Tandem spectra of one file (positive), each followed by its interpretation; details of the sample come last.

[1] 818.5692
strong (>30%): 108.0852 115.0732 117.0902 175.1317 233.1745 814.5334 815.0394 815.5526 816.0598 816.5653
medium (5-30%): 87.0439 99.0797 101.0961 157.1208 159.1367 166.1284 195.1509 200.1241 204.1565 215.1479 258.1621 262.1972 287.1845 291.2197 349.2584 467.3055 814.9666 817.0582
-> Small ions: 101.0961 C6H13O+, 87.0439 C4H7O2+. Formula: undetermined. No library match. Elutes at 9.0 min.

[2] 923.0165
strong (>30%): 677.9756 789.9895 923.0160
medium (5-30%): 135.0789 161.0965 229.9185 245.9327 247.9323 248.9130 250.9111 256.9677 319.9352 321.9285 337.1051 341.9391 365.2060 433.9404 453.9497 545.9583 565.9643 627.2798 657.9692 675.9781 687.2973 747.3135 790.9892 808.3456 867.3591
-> Formula: undetermined. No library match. Elutes at 5.2 min.

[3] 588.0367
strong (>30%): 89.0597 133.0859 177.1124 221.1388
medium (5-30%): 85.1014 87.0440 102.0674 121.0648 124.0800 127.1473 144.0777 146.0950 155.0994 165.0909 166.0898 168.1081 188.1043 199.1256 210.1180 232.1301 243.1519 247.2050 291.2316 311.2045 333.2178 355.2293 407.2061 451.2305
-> Small ions: 133.0859 C6H13O3+, 127.1473 C9H19+, 121.0648 C8H9O+, 89.0597 C4H9O2+, 87.0440 C4H7O2+, 85.1014 C6H13+. Formula: undetermined. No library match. Elutes at 6.1 min.

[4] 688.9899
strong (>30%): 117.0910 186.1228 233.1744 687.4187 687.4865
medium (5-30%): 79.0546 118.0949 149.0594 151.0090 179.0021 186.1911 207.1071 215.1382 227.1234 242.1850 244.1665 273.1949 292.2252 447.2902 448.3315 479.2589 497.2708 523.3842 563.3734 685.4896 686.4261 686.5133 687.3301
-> Small ions: 117.0910 C6H13O2+, 79.0546 C6H7+. Formula: undetermined. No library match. Elutes at 8.0 min.

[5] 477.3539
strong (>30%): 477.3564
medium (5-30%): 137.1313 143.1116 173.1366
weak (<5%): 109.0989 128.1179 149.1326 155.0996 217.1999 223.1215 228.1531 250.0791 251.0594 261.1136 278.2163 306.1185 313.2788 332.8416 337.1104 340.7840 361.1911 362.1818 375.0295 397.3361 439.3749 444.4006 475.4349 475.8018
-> Small ions: 149.1326 C11H17+, 128.1179 C6H14N3+. Formula: undetermined. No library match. Elutes at 8.3 min.

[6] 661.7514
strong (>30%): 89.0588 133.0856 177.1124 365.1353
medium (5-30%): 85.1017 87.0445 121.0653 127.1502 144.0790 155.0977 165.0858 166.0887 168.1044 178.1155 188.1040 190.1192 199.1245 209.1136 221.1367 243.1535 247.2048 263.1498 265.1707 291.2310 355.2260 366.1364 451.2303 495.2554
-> Small ions: 121.0653 C8H9O+, 89.0588 C4H9O2+, 87.0445 C4H7O2+, 85.1017 C6H13+. Formula: undetermined. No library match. Elutes at 6.1 min.

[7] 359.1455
strong (>30%): 163.0752 [C10H11O2+] 357.1937 359.1480 [C18H24NaO6+ (precursor)]
medium (5-30%): 105.0334 [C7H5O+] 117.0429 117.0831 130.0781 135.0387 139.0383 [C7H7O3+] 142.0824 149.0583 151.1151 161.1388 162.1386 163.8683 164.0804 175.0914 183.1199 185.9995 237.0953 239.1281 [C13H19O4+] 252.0977 268.1610 299.1346 303.0736 312.1638 341.1729 357.2704
-> Ion formula probably C18H24NaO6+. A better scan would help confirm this. Estimated probability 0.78. Elutes at 4.8 min.

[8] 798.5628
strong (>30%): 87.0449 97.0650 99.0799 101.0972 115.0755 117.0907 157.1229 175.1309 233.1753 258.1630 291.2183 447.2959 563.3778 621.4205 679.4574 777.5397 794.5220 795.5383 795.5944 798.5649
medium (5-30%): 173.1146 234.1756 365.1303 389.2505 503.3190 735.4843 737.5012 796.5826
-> Small ions: 157.1229 C9H17O2+, 115.0755 C6H11O2+, 97.0650 C6H9O+. Formula: undetermined. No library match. Elutes at 8.8 min.

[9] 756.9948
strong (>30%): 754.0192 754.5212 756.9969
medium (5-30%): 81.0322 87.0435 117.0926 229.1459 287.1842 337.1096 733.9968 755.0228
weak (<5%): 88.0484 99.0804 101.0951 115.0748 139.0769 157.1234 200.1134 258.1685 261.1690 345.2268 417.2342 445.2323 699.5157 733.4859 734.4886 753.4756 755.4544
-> Small ions: 99.0804 C6H11O+, 87.0435 C4H7O2+. Formula: undetermined. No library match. Elutes at 8.7 min.

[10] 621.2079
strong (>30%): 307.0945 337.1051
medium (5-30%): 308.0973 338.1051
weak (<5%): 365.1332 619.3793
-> Tentative formulas, best first: C32H33N2O11+ 0.09. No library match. Elutes at 4.9 min.

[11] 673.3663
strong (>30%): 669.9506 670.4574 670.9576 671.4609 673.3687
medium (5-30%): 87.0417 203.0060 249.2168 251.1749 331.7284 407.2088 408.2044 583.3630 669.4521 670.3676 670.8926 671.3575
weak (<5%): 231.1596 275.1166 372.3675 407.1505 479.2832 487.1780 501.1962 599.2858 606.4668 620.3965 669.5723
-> Ion formula probably C39H54NaO8+. Another ion of the same compound would help confirm this. Some main peaks are unassigned, so the spectrum may be mixed. Elutes at 7.9 min.

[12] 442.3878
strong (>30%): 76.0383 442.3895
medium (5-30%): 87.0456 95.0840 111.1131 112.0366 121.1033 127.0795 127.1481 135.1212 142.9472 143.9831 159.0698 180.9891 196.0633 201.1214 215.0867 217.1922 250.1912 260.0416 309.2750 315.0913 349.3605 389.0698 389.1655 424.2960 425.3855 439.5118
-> Ion formula probably C26H52NO4+. A better scan would help confirm this. Elutes at 8.6 min.

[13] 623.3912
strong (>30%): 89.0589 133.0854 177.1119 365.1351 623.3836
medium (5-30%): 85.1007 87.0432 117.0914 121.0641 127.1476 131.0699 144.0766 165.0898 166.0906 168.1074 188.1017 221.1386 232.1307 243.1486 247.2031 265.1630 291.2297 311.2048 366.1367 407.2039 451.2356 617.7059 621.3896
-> Small ions: 127.1476 C9H19+, 117.0914 C6H13O2+, 89.0589 C4H9O2+, 87.0432 C4H7O2+, 85.1007 C6H13+. Formula: undetermined. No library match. Elutes at 6.1 min.

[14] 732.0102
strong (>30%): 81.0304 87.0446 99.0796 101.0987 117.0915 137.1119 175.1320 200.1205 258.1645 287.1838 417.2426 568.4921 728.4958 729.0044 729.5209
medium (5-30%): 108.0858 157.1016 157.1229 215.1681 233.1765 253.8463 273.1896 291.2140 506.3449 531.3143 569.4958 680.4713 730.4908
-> Small ions: 157.1229 C9H17O2+, 157.1016 C12H13+, 117.0915 C6H13O2+, 87.0446 C4H7O2+. Formula: undetermined. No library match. Elutes at 8.5 min.

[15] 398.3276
strong (>30%): 380.3153 [C23H42NO3+ (H2O lost)] 398.3249 [C23H44NO4+ (precursor)]
medium (5-30%): 97.0650 [C6H9O+] 109.0938 122.1031 140.0426 140.0722 141.0719 142.1203 154.0846 161.1283 204.1827 277.2574 282.2790 [C18H36NO+] 292.3015 300.2574 336.2979 350.2359 350.3087 351.3120 355.2999 362.3022 368.3207 378.1959 381.3191 382.3188 393.4838 396.3805
-> Ion formula probably C23H44NO4+. Estimated probability 0.68. Elutes at 7.5 min.

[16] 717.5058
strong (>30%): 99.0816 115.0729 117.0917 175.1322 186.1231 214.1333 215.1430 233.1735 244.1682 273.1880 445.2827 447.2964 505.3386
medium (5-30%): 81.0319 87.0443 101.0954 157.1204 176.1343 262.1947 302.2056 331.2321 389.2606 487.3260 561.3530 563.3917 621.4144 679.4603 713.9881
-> Small ions: 117.0917 C6H13O2+, 87.0443 C4H7O2+. Formula: undetermined. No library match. Elutes at 8.3 min.

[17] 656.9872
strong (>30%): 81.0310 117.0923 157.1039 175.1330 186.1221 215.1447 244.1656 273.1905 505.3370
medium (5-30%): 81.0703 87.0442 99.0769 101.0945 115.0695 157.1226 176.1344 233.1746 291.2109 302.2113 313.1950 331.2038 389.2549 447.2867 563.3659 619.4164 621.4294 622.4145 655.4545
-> Small ions: 157.1226 C9H17O2+, 87.0442 C4H7O2+, 81.0703 C6H9+. Formula: undetermined. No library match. Elutes at 7.9 min.

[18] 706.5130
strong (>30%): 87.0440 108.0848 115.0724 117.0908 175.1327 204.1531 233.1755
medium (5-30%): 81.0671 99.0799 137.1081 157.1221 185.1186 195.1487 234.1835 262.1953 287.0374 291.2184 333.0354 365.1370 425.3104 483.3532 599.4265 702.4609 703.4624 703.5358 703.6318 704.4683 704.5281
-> Small ions: 137.1081 C8H13N2+, 87.0440 C4H7O2+. Formula: undetermined. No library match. Elutes at 8.3 min.

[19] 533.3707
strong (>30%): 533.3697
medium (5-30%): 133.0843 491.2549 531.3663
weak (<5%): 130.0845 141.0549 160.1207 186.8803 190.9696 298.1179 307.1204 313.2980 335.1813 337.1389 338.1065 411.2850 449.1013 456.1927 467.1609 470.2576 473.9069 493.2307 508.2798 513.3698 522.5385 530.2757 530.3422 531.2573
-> Small ions: 141.0549 C7H9O3+. Formula: undetermined. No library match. Elutes at 5.6 min.

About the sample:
Organism: Homo sapiens
Mass spectrometer: maXis
Preparation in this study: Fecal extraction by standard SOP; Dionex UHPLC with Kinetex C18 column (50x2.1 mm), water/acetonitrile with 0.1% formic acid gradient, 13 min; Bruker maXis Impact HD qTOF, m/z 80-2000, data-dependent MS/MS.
Material: feces
Data set: Danone fermentation study
Keywords: fecal, fermentation, fermented foods
Accession: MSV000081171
